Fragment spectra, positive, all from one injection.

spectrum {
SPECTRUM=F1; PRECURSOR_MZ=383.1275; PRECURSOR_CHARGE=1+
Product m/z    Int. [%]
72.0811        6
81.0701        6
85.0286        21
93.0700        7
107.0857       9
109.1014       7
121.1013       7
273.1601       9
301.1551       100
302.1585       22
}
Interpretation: Candidate ion formulas, none certain: C17H23N2O6S+ (89% of fragment height). If right, neutral C17H22N2O6S, [M+H]+. Assuming C17H23N2O6S+: fragment formulas: 301.1551 C17H21N2O3+, 273.1601 C16H21N2O2+, 109.1014 C8H13+, 107.0857 C8H11+, 93.0700 C7H9+, 85.0286 C4H5O2+, 81.0701 C6H9+, 72.0811 C4H10N+. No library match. It comes off at 3.2 min.

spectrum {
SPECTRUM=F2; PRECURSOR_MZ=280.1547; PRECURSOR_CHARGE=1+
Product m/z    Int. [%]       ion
62.0606        10             C2H8NO+
69.0703        8              C5H9+
81.0701        20             C6H9+ (C9H13NO4 lost)
86.0966        88             C5H12N+ (C10H10O4 lost)
95.0857        15             C7H11+ (C8H11NO4 lost)
132.1021       10             C6H14NO2+ (C9H8O2 lost)
219.1747       100
220.1780       16
234.1493       61             C14H20NO2+ (CH2O2 lost)
235.1527       11
}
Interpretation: The ion is C15H22NO4+. It comes off at 3.4 min.

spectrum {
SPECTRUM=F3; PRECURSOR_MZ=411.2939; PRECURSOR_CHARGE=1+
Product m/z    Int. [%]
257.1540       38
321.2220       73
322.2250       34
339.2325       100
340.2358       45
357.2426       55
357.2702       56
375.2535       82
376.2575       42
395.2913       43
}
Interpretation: Best ion formula, uncertain: C23H40NO5+. What was isolated is the M+1 isotope of that ion. It comes off at 3.6 min.

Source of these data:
Source: Mus musculus
Mass spectrometer: Q Exactive
Run details: method: C18 positive mode DDA Q Exactive; material: feces
Title: Maternal Infant Mouse Antibiotics
